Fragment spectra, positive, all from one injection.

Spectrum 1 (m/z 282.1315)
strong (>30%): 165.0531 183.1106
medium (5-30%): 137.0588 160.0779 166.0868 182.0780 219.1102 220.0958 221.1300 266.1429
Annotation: Ion C14H20NO5+, likely [M+H]+ of C14H19NO5; structure open. This scan alone may not settle the call. Confidence 0.76. Eluted at 90 s.
Assigned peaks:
  137.0588 C8H9O2+ loss of C6H11NO3
  165.0531 C9H9O3+ loss of C5H11NO2
  166.0868 C9H12NO2+ loss of C5H8O3
  220.0958 C12H14NO3+ loss of C2H6O2
Structure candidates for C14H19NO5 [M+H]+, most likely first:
  CC(C)(C)OC(=O)NC(Cc1ccc(O)cc1)C(=O)O 0.10
  COc1ccccc1C(NC(=O)OC(C)(C)C)C(=O)O 0.03
  something else 0.87

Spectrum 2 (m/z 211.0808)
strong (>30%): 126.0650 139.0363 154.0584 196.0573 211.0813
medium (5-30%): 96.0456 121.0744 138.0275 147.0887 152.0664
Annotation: Tentatively 1,3,7-trimethyluric acid, Cn1c(=O)c2c(nc(O)n2C)n(C)c1=O (C8H10N4O3, [M+H]+). Eluted at 97 s.

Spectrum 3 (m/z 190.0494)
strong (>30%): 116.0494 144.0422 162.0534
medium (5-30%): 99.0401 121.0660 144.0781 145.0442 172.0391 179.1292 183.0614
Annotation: Ion formula C10H8NO3+; adduct and structure open. Much of the strong signal is not assigned to this ion. Eluted at 118 s.

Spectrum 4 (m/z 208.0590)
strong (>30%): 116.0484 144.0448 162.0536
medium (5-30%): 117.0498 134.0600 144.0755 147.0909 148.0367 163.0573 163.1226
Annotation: Tentative composition C10H10NO4+. Confidence 0.57. Eluted at 126 s.
Assigned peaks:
  116.0484 C8H6N+ loss of C2H4O4
  134.0600 C8H8NO+ loss of C2H2O3
  144.0448 C9H6NO+ loss of CH2O2 + H2O
  162.0536 C9H8NO2+ loss of CH2O2

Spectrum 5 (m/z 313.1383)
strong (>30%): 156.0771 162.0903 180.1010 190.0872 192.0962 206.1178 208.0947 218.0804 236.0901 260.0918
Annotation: Tentative composition C14H21N2O6+. This scan alone may not settle the call. Confidence 0.67. Eluted at 142 s.
Assigned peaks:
  162.0903 C10H12NO+ loss of C4H9NO5
  180.1010 C10H14NO2+ loss of C4H7NO4
  190.0872 C11H12NO2+ loss of C3H9NO4
  206.1178 C12H16NO2+ loss of C2H5NO4
  208.0947 C11H14NO3+ loss of C3H7NO3
  218.0804 C12H12NO3+ loss of C2H9NO3
  236.0901 C12H14NO4+ loss of C2H7NO2
  260.0918 C14H14NO4+ loss of 2 H2O + NH3

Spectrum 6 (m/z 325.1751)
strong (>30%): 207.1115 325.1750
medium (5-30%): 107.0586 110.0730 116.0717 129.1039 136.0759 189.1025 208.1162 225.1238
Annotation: Tentative composition C16H25N2O5+. This scan alone may not settle the call. Confidence 0.74. Eluted at 146 s.
Assigned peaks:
  107.0586 C6H7N2+
  116.0717 C5H10NO2+
  129.1039 C6H13N2O+ loss of C10H12O4
  136.0759 C8H10NO+ loss of C8H15NO4
  189.1025 C11H13N2O+ loss of C5H12O4
  207.1115 C11H15N2O2+ loss of C5H10O3
  225.1238 C11H17N2O3+ loss of C5H8O2
  325.1750 C16H25N2O5+ precursor

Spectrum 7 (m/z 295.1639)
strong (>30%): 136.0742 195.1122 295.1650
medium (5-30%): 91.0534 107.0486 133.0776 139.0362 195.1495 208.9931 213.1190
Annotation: Likely H-Tyr-Leu-OH, CC(C)CC(NC(=O)C(N)Cc1ccc(O)cc1)C(=O)O or a close isomer (C15H22N2O4, [M+H]+). Likely class: Carboxylic acids and derivatives. This scan alone may not settle the call. Confidence 0.75. Eluted at 147 s.
Assigned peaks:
  91.0534 C7H7+
  107.0486 C7H7O+ loss of C8H16N2O3
  133.0776 C8H9N2+ loss of C7H14O4
  136.0742 C8H10NO+ loss of C7H13NO3
  195.1122 C10H15N2O2+ loss of C5H8O2
  195.1495 C11H19N2O+ loss of C4H4O3
  295.1650 C15H23N2O4+ precursor

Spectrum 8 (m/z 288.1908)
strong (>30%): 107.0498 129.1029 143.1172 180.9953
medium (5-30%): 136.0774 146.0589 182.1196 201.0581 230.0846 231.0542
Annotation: Tentative composition C13H26N3O4+. This scan alone may not settle the call. Confidence 0.76. Eluted at 152 s.
Assigned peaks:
  107.0498 C7H7O+ loss of C6H19N3O3
  129.1029 C6H13N2O+ loss of C7H13NO3
  136.0774 C8H10NO+ loss of C5H16N2O3
  143.1172 C7H15N2O+ loss of C6H11NO3
  146.0589 C9H8NO+ loss of C4H18N2O3

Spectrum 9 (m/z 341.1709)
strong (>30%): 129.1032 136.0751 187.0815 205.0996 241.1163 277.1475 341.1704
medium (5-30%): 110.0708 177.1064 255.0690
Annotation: Tentative composition C16H25N2O6+. This scan alone may not settle the call. Confidence 0.70. Eluted at 161 s.
Assigned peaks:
  129.1032 C6H13N2O+
  136.0751 C8H10NO+
  241.1163 C11H17N2O4+ loss of C5H8O2
  341.1704 C16H25N2O6+ precursor
Structure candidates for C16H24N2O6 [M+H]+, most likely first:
  Cc1cccc(C(O)CN(CCO)C(=O)OC(C)(C)C)c1[N+](=O)[O-] 0.24
  something else 0.76

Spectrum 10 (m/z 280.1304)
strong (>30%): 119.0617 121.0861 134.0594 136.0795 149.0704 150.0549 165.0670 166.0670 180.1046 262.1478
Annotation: Tentative composition C13H18N3O4+. This scan alone may not settle the call. Confidence 0.85. Eluted at 166 s.
Assigned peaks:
  119.0617 C7H7N2+ loss of C6H11NO4
  121.0861 C5H13O3+ loss of C8H5N3O
  134.0594 C8H8NO+ loss of C5H10N2O3
  149.0704 C8H9N2O+ loss of C5H9NO3
  150.0549 C8H8NO2+ loss of C5H10N2O2
  165.0670 C8H9N2O2+ loss of C5H9NO2
Structure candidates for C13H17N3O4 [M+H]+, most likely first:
  Cc1ncc(CO)c(C=NN2CCCC2C(=O)O)c1O (in silico) 0.10
  something else 0.90

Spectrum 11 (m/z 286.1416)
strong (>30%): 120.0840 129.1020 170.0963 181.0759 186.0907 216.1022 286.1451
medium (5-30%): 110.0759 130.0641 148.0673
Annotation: Tentative composition C17H20NO3+. This scan alone may not settle the call. Confidence 0.79. Eluted at 167 s.
Assigned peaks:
  130.0641 C9H8N+ loss of C8H12O3
  170.0963 C12H12N+ loss of C5H8O3
  186.0907 C12H12NO+ loss of C5H8O2
  216.1022 C13H14NO2+ loss of C4H6O
  286.1451 C17H20NO3+ precursor

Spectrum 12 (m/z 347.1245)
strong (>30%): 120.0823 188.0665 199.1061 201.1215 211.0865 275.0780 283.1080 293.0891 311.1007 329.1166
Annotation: Tentative composition C17H19N2O6+. Confidence 0.84. Eluted at 170 s.
Assigned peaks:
  120.0823 C8H10N+
  199.1061 C9H15N2O3+ loss of C8H4O3
  211.0865 C13H11N2O+ loss of C4H8O5
  283.1080 C16H15N2O3+ loss of CH2O2 + H2O
  311.1007 C17H15N2O4+ loss of 2 H2O
  329.1166 C17H17N2O5+ loss of H2O
Structure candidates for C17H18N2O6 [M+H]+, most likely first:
  Nifedipine, COC(=O)C1=C(C)NC(C)=C(C(=O)OC)C1c1ccccc1[N+](=O)[O-] 0.26
  something else 0.74

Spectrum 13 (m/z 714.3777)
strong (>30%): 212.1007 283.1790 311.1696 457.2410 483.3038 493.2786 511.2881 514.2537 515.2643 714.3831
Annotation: Ion C30H52N9O11+, likely [M+H]+ of C30H51N9O11; structure open. This scan alone may not settle the call. Confidence 0.77. Eluted at 178 s.

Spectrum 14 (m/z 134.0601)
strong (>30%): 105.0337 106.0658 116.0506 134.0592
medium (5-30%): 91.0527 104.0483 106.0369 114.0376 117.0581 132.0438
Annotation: Ion C8H8NO+, likely [M+H]+ of C8H7NO; structure open. Confidence 0.76. Eluted at 181 s.
Assigned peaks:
  91.0527 C7H7+ loss of HNCO
  104.0483 C7H6N+ loss of CH2O
  105.0337 C7H5O+ loss of CH3N
  106.0658 C7H8N+ loss of CO
  116.0506 C8H6N+ loss of H2O
  134.0592 C8H8NO+ precursor
Structure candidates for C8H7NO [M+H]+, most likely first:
  2-Oxindole, O=C1Cc2ccccc2N1 0.21
  5-hydroxyindole, Oc1ccc2[nH]ccc2c1 0.06
  2H-1,2-benzoxazine, C1=Cc2ccccc2ON1 0.04
  4-Hydroxyindole, Oc1cccc2[nH]ccc12 0.03
  something else 0.66

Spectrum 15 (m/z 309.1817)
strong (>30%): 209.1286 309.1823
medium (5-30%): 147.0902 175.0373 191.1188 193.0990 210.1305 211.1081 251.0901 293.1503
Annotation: Tentative composition C16H25N2O4+. Confidence 0.67. Eluted at 184 s.
Assigned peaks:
  147.0902 C9H11N2+ loss of C7H14O4
  191.1188 C11H15N2O+ loss of C5H10O3
  209.1286 C11H17N2O2+ loss of C5H8O2
  211.1081 C10H15N2O3+ loss of C6H10O
  293.1503 C15H21N2O4+ loss of CH4
  309.1823 C16H25N2O4+ precursor

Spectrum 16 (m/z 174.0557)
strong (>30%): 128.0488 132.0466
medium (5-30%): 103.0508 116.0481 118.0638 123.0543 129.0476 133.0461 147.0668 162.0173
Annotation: Ion C10H8NO2+, likely [M+H]+ of C10H7NO2; structure open. Confidence 0.84. Eluted at 184 s.
Assigned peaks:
  116.0481 C8H6N+ loss of C2H2O2
  118.0638 C8H8N+ loss of C2O2
  128.0488 C9H6N+ loss of CH2O2
Structure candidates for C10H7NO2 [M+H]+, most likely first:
  1-Nitroso-2-naphthol, O=Nc1c(O)ccc2ccccc12 0.34
  2-quinolinecarboxylic acid, O=C(O)c1ccc2ccccc2n1 0.13
  something else 0.53

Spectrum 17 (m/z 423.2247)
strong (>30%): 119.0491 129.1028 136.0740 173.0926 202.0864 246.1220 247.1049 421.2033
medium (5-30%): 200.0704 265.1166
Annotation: Ion C20H31N4O6+, likely [M+H]+ of C20H30N4O6; structure open. This scan alone may not settle the call. Confidence 0.71. Eluted at 185 s.
Assigned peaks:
  119.0491 C8H7O+
  129.1028 C6H13N2O+
  173.0926 C7H13N2O3+
  200.0704 C12H10NO2+
  202.0864 C12H12NO2+
  246.1220 C13H16N3O2+ loss of C7H15NO4
Structure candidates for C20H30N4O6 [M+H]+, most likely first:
  Gln-Tyr-Leu, CC(C)CC(NC(=O)C(Cc1ccc(O)cc1)NC(=O)C(N)CCC(N)=O)C(=O)O 0.07
  Tyr-Gln-Leu, CC(C)CC(NC(=O)C(CCC(N)=O)NC(=O)C(N)Cc1ccc(O)cc1)C(=O)O 0.07
  Tyr-Gln-Ile, CCC(C)C(NC(=O)C(CCC(N)=O)NC(=O)C(N)Cc1ccc(O)cc1)C(=O)O 0.04
  Gln-Tyr-Ile, CCC(C)C(NC(=O)C(Cc1ccc(O)cc1)NC(=O)C(N)CCC(N)=O)C(=O)O 0.03
  something else 0.79

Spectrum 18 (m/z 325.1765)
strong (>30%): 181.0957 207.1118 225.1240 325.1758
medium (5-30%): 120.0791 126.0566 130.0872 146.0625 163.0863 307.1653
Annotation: Ion C16H25N2O5+, likely [M+H]+ of C16H24N2O5; structure open. This scan alone may not settle the call. Confidence 0.72. Eluted at 185 s.
Assigned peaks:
  120.0791 C8H10N+
  126.0566 C6H8NO2+ loss of C10H17NO3
  130.0872 C6H12NO2+ loss of C10H13NO3
  163.0863 C9H11N2O+ loss of C7H14O4
  181.0957 C9H13N2O2+ loss of C7H12O3
  207.1118 C11H15N2O2+ loss of C5H10O3
  225.1240 C11H17N2O3+ loss of C5H8O2
  307.1653 C16H23N2O4+ loss of H2O
Structure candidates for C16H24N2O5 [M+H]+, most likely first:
  CC(C)(C)OC(=O)N1C(=O)CCC2(CNCC3(CC3)OC2)C1=O 0.11
  something else 0.89

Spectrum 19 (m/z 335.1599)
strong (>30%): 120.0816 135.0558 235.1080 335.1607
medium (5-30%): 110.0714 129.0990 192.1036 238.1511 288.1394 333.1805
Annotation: Tentative composition C17H23N2O5+. This ion alone may not settle the call. Confidence 0.70. Eluted at 187 s.
Assigned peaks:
  120.0816 C8H10N+
  135.0558 C7H7N2O+
  192.1036 C11H14NO2+ loss of C6H9NO3
  235.1080 C12H15N2O3+ loss of C5H8O2
  335.1607 C17H23N2O5+ precursor

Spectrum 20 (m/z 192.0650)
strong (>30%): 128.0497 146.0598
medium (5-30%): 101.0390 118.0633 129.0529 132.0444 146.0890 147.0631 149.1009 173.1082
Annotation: Likely (2-oxo-2,3-dihydro-1H-indol-3-yl)acetic acid, O=C(O)CC1C(O)=Nc2ccccc21 (C10H9NO3, [M+H]+). Likely class: Indoles and derivatives. Confidence 0.83. Eluted at 188 s.
Assigned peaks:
  101.0390 C8H5+ loss of C2H5NO3
  118.0633 C8H8N+ loss of C2H2O3
  128.0497 C9H6N+ loss of CH2O2 + H2O
  132.0444 C8H6NO+ from *C1C(O)=Nc2ccccc21
  146.0598 C9H8NO+ loss of CH2O2
Structure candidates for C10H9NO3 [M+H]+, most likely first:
  (2-oxo-2,3-dihydro-1H-indol-3-yl)acetic acid, O=C(O)CC1C(O)=Nc2ccccc21 0.83
  something else 0.17

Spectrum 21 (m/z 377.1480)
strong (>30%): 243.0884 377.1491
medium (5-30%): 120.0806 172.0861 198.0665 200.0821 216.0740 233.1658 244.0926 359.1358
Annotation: Likely Riboflavin, Cc1cc2nc3c(=O)[nH]c(=O)nc-3n(CC(O)C(O)C(O)CO)c2cc1C (C17H20N4O6, [M+H]+). Likely class: Pteridines and derivatives. Confidence 0.90. Eluted at 193 s.
Assigned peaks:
  120.0806 C8H10N+
  172.0861 C10H10N3+
  198.0665 C11H8N3O+ loss of C6H13NO5
  200.0821 C11H10N3O+ loss of C6H11NO5
  233.1658 C14H21N2O+ loss of C3N2O5
  359.1358 C17H19N4O5+ loss of H2O
  377.1491 C17H21N4O6+ precursor
Structure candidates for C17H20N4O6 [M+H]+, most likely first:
  Riboflavin, Cc1cc2nc3c(=O)[nH]c(=O)nc-3n(CC(O)C(O)C(O)CO)c2cc1C 0.90
  something else 0.10

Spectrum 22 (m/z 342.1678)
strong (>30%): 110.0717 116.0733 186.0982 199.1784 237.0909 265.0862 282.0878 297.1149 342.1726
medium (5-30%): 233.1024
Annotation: Tentative composition C20H24NO4+. Confidence 0.79. Eluted at 199 s.
Assigned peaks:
  237.0909 C16H13O2+ loss of C4H11NO2
  265.0862 C17H13O3+ loss of C3H11NO
  297.1149 C18H17O4+ loss of C2H7N
  342.1726 C20H24NO4+ precursor

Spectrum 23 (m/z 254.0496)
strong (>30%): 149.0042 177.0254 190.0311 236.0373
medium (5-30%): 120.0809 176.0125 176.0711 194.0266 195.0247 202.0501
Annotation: Tentative composition C11H12NO4S+. Confidence 0.56. Eluted at 209 s.
Assigned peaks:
  120.0809 C8H10N+ loss of C3H2O4S
  149.0042 C8H5OS+ loss of C3H7NO3
  176.0711 C10H10NO2+ loss of CH2O2S
  190.0311 C10H8NOS+ loss of CH2O2 + H2O
  194.0266 C9H8NO2S+ loss of C2H4O2
  202.0501 C11H8NO3+ loss of H4OS
  236.0373 C11H10NO3S+ loss of H2O
Structure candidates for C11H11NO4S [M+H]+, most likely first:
  2-(2-carboxyphenyl)-1,3-thiazolidine-4-carboxylic acid, O=C(O)c1ccccc1C1NC(C(=O)O)CS1 0.39
  something else 0.61

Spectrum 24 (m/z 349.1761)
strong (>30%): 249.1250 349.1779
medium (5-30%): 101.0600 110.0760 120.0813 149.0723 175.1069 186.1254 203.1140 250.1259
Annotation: Ion C18H25N2O5+, likely [M+H]+ of C18H24N2O5; structure open. This scan alone may not settle the call. Confidence 0.72. Eluted at 210 s.
Assigned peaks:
  101.0600 C5H9O2+
  120.0813 C8H10N+
  149.0723 C8H9N2O+
  175.1069 C7H15N2O3+ loss of C11H10O2
  249.1250 C13H17N2O3+ loss of C5H8O2
  349.1779 C18H25N2O5+ precursor

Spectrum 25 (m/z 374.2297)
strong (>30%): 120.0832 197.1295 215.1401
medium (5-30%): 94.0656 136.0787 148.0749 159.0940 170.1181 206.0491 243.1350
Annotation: Ion C17H32N3O6+, likely [M+H]+ of C17H31N3O6; structure open. This scan alone may not settle the call. Confidence 0.75. Eluted at 213 s.
Assigned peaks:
  94.0656 C6H8N+
  148.0749 C9H10NO+
  170.1181 C9H16NO2+
  197.1295 C10H17N2O2+ loss of C7H15NO4
  215.1401 C10H19N2O3+ loss of C7H13NO3

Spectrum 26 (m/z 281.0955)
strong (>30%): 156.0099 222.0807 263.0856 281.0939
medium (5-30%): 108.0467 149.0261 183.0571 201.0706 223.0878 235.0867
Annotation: Tentative composition C16H13N2O3+. This scan alone may not settle the call. Eluted at 219 s.

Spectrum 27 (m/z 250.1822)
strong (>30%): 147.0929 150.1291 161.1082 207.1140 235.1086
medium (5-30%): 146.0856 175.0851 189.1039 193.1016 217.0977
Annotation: Tentative composition C15H24NO2+. This scan alone may not settle the call. Much of the strong signal is not assigned to this ion. Eluted at 221 s.

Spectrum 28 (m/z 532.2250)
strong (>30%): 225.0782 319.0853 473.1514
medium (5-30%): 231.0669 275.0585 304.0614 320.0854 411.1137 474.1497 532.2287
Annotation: Ion C27H34NO10+, likely [M]+ of C27H34NO10; structure open. Much of the strong signal is not assigned to this ion. Eluted at 222 s.

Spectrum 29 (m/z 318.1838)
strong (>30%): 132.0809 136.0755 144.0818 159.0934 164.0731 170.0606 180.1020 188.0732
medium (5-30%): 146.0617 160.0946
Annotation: Tentative composition C17H24N3O3+. Confidence 0.56. Eluted at 223 s.
Assigned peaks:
  132.0809 C9H10N+ loss of C8H14N2O3
  136.0755 C8H10NO+ loss of C9H14N2O2
  144.0818 C10H10N+ loss of C7H14N2O3
  146.0617 C9H8NO+ loss of C8H16N2O2
  159.0934 C10H11N2+ loss of C7H13NO3
  170.0606 C11H8NO+ loss of C6H16N2O2
  180.1020 C10H14NO2+ loss of C7H10N2O
Structure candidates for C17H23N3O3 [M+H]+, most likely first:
  tryptophylisoleucine, CCC(C)C(NC(=O)C(N)Cc1c[nH]c2ccccc12)C(=O)O 0.30
  CC(C)CC(NC(=O)C(N)Cc1c[nH]c2ccccc12)C(=O)O 0.06
  something else 0.64

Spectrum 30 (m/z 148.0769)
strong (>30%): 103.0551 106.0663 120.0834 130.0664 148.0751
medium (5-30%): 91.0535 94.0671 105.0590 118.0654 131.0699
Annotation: Likely O=C1CCc2ccccc2N1 (C9H9NO, [M+H]+). Confidence 0.71. Eluted at 232 s.
Assigned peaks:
  91.0535 C7H7+ benzyl/tropylium
  103.0551 C8H7+ loss of CH3NO
  106.0663 C7H8N+ loss of C2H2O
  118.0654 C8H8N+ loss of CH2O
  130.0664 C9H8N+ loss of H2O
  148.0751 C9H10NO+ precursor
Structure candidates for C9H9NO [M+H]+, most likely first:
  O=C1CCc2ccccc2N1 0.71
  1,4-dihydroquinolin-3-ol, OC1=CNc2ccccc2C1 0.05
  something else 0.24

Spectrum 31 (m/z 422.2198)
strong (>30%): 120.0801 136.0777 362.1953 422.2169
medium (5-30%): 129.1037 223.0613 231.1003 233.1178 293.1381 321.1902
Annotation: Tentative composition C22H32NO7+. This scan alone may not settle the call. Eluted at 232 s.

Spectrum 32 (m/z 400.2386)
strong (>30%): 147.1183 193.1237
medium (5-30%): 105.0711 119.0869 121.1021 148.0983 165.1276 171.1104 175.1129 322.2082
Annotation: Tentative composition C20H34NO7+. Confidence 0.74. Eluted at 233 s.
Assigned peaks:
  105.0711 C8H9+
  119.0869 C9H11+
  121.1021 C9H13+
  147.1183 C11H15+
  148.0983 C6H14NO3+
  165.1276 C11H17O+
  175.1129 C12H15O+
  193.1237 C12H17O2+

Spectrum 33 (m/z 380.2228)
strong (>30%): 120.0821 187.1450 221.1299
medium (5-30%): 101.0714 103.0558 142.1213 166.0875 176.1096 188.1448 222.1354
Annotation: Tentative composition C19H30N3O5+. This scan alone may not settle the call. Confidence 0.75. Eluted at 234 s.
Assigned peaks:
  101.0714 C4H9N2O+
  103.0558 C8H7+
  120.0821 C8H10N+
  142.1213 C8H16NO+
  166.0875 C9H12NO2+
  187.1450 C9H19N2O2+ loss of C10H11NO3
  188.1448 C13H18N+ loss of C6H12N2O5
Structure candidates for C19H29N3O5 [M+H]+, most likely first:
  Thr-Leu-Phe, CC(C)CC(NC(=O)C(N)C(C)O)C(=O)NC(Cc1ccccc1)C(=O)O 0.15
  Thr-Ile-Phe, CCC(C)C(NC(=O)C(N)C(C)O)C(=O)NC(Cc1ccccc1)C(=O)O 0.15
  Thr-Phe-Leu, CC(C)CC(NC(=O)C(Cc1ccccc1)NC(=O)C(N)C(C)O)C(=O)O 0.05
  Thr-Phe-Ile, CCC(C)C(NC(=O)C(Cc1ccccc1)NC(=O)C(N)C(C)O)C(=O)O 0.04
  something else 0.61

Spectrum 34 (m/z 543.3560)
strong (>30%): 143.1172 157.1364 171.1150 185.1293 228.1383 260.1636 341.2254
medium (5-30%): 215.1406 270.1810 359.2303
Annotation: Tentative composition C25H47N6O7+. This scan alone may not settle the call. Confidence 0.69. Eluted at 235 s.
Assigned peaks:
  143.1172 C7H15N2O+
  171.1150 C13H15+
  185.1293 C9H17N2O2+
  228.1383 C15H18NO+
  260.1636 C16H22NO2+
  270.1810 C13H24N3O3+
  359.2303 C16H31N4O5+ loss of C9H16N2O2

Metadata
Species: Homo sapiens
Acquired on: maXis
Study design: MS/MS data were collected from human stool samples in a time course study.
Method: maXis instrument, MS/MS
Material: stool
Project: Human Stool Study from Human Stool
MassIVE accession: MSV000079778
